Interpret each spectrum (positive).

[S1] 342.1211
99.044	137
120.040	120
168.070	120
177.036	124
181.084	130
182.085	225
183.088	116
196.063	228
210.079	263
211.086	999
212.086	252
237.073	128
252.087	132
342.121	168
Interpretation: Precursor loses C5H8O4 to 210.079, C6H10O4 to 196.063. Observed at 4.5 min.

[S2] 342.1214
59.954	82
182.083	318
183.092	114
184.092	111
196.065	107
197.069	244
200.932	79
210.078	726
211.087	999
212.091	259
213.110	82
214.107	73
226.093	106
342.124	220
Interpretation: Precursor loses C5H8O4 to 210.078, C6H10O4 to 196.065. Observed at 4.6 min.

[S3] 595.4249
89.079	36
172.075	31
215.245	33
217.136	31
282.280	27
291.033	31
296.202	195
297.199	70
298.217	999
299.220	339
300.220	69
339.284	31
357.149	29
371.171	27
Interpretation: Ion formula probably C40H55N2O2+. Class: Quinolines and derivatives. Observed at 6.6 min.
Peak assignments: 296.202: C20H26NO+; 298.217: C20H28NO+

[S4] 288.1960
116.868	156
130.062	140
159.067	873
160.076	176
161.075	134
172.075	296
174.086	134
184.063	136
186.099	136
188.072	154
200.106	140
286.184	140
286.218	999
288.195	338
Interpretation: Ion formula probably C18H26NO2+. Some main peaks are unassigned, so the spectrum may be mixed. Observed at 6.6 min.

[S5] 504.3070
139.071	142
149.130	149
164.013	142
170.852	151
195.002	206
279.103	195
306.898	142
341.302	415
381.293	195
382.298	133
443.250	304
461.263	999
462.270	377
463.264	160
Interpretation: Tentatively the lipid LPE 18:0 (C23H48NO7P, [M+Na]+). Observed at 7.3 min.
Peak assignments: 195.002: C3H9NaO6P+; 443.250: C21H41NaO6P+ loss of C2H7NO; 461.263: C21H43NaO7P+ loss of C2H5N

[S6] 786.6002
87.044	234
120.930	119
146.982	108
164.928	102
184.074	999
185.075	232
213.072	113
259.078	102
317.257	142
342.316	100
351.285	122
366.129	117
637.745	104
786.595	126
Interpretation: Ion formula probably C44H85NO8P+. Class: Glycerophospholipids. Observed at 7.8 min.
Peak assignments: 87.044: C4H7O2+; 184.074: C5H15NO4P+; 342.316: C24H40N+; 786.595: C44H85NO8P+ precursor

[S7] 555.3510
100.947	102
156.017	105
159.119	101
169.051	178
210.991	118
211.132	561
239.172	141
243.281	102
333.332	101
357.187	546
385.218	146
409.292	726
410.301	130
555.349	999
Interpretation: Ion formula probably C28H52NaO9+. Observed at 8.1 min.
Candidates for C28H52O9 [M+Na]+, with the chance of each: 0.10 CCCCCCCCCC(CC(=O)O)OC(=O)CC(CCCCCCC)OC1OC(C)C(O)C(O)C1O; 0.90 something else
Peak assignments: 357.187: C16H30NaO7+; 385.218: C18H34NaO7+; 409.292: C22H42NaO5+; 555.349: C28H52NaO9+ precursor

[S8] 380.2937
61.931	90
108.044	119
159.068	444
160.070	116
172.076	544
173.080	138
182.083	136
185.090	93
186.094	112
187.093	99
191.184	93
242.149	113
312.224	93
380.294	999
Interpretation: Ion formula probably C26H38NO+. This scan alone may not settle the call. Observed at 8.2 min.

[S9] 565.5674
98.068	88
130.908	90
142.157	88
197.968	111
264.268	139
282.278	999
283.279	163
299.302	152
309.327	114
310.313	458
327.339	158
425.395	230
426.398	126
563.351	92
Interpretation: Ion formula probably C36H73N2O2+. Observed at 10.0 min.
Candidates for C36H72N2O2 [M+H]+, with the chance of each: 0.20 N-[2-(hexadecanoylamino)ethyl]octadecanamide, CCCCCCCCCCCCCCCCCC(=O)NCCNC(=O)CCCCCCCCCCCCCCC; 0.06 N-[4-(hexadecanoylamino)butyl]hexadecanamide, CCCCCCCCCCCCCCCC(=O)NCCCCNC(=O)CCCCCCCCCCCCCCC; 0.74 something else
Peak assignments: 264.268: C18H34N+; 282.278: C18H36NO+; 309.327: C20H41N2+; 310.313: C20H40NO+; 327.339: C20H43N2O+

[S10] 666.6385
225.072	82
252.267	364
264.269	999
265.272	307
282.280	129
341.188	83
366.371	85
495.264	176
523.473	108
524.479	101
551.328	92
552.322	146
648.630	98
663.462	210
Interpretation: Likely the lipid Cer 42:1;O3 (C42H83NO4, [M+H]+). Observed at 10.1 min.
Peak assignments: 252.267: C17H34N+; 264.269: C18H34N+; 282.280: C18H36NO+; 366.371: C24H48NO+; 523.473: C33H63O4+; 648.630: C42H82NO3+ loss of H2O

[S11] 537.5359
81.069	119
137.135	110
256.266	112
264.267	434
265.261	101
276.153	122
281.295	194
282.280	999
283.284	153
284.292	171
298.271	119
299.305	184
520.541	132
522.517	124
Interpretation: Ion formula probably C34H69N2O2+. This scan alone may not settle the call. Observed at 10.1 min.
Candidates for C34H68N2O2 [M+H]+, with the chance of each: 0.28 N-[2-(hexadecanoylamino)ethyl]hexadecanamide, CCCCCCCCCCCCCCCC(=O)NCCNC(=O)CCCCCCCCCCCCCCC; 0.04 2-hexyl-N-[2-(2-hexyldecanoylamino)ethyl]decanamide, CCCCCCCCC(CCCCCC)C(=O)NCCNC(=O)C(CCCCCC)CCCCCCCC; 0.68 something else
Peak assignments: 81.069: C6H9+; 264.267: C18H34N+; 281.295: C18H37N2+; 282.280: C18H36NO+; 299.305: C18H39N2O+

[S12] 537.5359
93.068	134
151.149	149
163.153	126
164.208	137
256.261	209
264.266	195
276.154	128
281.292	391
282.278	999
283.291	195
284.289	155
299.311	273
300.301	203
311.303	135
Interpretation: Ion formula probably C34H69N2O2+. Some main peaks are unassigned, so the spectrum may be mixed. Observed at 10.1 min.

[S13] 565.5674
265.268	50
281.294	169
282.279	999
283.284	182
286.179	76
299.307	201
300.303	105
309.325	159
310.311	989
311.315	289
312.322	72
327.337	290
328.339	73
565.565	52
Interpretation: [M+H]+ of C36H72N2O2; probably N-[2-(hexadecanoylamino)ethyl]octadecanamide, CCCCCCCCCCCCCCCCCC(=O)NCCNC(=O)CCCCCCCCCCCCCCC or a near isomer. Observed at 10.3 min.
Candidates for C36H72N2O2 [M+H]+, with the chance of each: 0.71 N-[2-(hexadecanoylamino)ethyl]octadecanamide, CCCCCCCCCCCCCCCCCC(=O)NCCNC(=O)CCCCCCCCCCCCCCC; 0.29 something else
Peak assignments: 281.294: C18H37N2+; 282.279: C18H36NO+; 299.307: C18H39N2O+; 309.325: C20H41N2+; 310.311: C20H40NO+; 327.337: C20H43N2O+; 565.565: C36H73N2O2+ precursor

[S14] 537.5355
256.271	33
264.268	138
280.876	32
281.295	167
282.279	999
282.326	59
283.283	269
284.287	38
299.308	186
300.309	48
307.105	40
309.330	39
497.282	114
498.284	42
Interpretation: Tentatively N-[2-(hexadecanoylamino)ethyl]hexadecanamide, CCCCCCCCCCCCCCCC(=O)NCCNC(=O)CCCCCCCCCCCCCCC or a related isomer (C34H68N2O2, [M+H]+). This scan alone may not settle the call. Observed at 10.4 min.
Candidates for C34H68N2O2 [M+H]+, with the chance of each: 0.56 N-[2-(hexadecanoylamino)ethyl]hexadecanamide, CCCCCCCCCCCCCCCC(=O)NCCNC(=O)CCCCCCCCCCCCCCC; 0.03 2-hexyl-N-[2-(2-hexyldecanoylamino)ethyl]decanamide, CCCCCCCCC(CCCCCC)C(=O)NCCNC(=O)C(CCCCCC)CCCCCCCC; 0.41 something else
Peak assignments: 264.268: C18H34N+; 281.295: C18H37N2+; 282.279: C18H36NO+; 299.308: C18H39N2O+

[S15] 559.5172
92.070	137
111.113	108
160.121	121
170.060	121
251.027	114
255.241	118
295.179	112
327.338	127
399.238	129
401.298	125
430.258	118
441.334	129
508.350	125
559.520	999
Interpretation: The ion is C34H68N2NaO2+. This ion alone may not settle the call. Observed at 10.4 min.

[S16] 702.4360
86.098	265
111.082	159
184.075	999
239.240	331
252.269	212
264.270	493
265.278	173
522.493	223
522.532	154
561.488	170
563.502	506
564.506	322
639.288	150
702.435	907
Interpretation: Tentatively the lipid PS 30:3 (C36H64NO10P, [M+H]+). Observed at 10.9 min.

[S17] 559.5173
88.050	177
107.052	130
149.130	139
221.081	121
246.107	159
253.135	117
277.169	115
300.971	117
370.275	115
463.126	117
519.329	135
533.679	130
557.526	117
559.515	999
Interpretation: Ion formula probably C34H68N2NaO2+. This ion alone may not settle the call. Observed at 11.0 min.

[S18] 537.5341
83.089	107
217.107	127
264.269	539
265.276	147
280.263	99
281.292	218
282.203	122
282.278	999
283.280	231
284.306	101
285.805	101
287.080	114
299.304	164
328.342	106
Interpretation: C34H69N2O2+; most likely C34H68N2O2 as [M+H]+. No structure assigned. This scan alone may not settle the call. Observed at 11.3 min.
Candidates for C34H68N2O2 [M+H]+, with the chance of each: 0.24 N-[2-(hexadecanoylamino)ethyl]hexadecanamide, CCCCCCCCCCCCCCCC(=O)NCCNC(=O)CCCCCCCCCCCCCCC; 0.76 something else
Peak assignments: 264.269: C18H34N+; 280.263: C18H34NO+; 282.278: C18H36NO+; 299.304: C18H39N2O+

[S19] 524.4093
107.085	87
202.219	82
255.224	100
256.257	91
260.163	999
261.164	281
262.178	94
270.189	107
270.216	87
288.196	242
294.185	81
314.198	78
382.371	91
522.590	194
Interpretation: Ion formula probably C34H54NO3+. This scan alone may not settle the call. Observed at 11.5 min.
Peak assignments: 107.085: C8H11+; 260.163: C16H22NO2+; 288.196: C18H26NO2+; 294.185: C20H24NO+; 382.371: C24H48NO2+

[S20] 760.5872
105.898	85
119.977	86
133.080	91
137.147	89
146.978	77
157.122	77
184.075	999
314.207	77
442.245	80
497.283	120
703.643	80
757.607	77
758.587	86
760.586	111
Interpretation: Likely the lipid PC 34:1 (C42H82NO8P, [M+H]+). Observed at 11.9 min.
Peak assignments: 157.122: C9H17O2+; 184.075: C12H10NO+; 314.207: C13H33NO5P+; 760.586: C42H83NO8P+ precursor

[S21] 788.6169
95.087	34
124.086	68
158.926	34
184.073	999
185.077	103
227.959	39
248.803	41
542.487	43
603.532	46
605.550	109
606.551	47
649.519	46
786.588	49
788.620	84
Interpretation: C44H87NO8P+; most likely C44H86NO8P as [M+H]+. No structure assigned. Class: Glycerophospholipids. Observed at 13.2 min.
Peak assignments: 184.073: C5H15NO4P+; 603.532: C39H71O4+; 605.550: C39H73O4+; 649.519: C36H74O7P+; 788.620: C44H87NO8P+ precursor

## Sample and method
Organism listed for the study: Homo sapiens
Mass spectrometer: maXis
Preparation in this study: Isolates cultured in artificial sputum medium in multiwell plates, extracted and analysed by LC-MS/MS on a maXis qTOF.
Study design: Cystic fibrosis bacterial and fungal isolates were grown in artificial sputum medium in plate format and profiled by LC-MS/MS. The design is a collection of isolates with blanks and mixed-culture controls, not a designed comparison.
Medium: artificial sputum medium
Material: culture
Data set: CF Strains ASM Media
Accession: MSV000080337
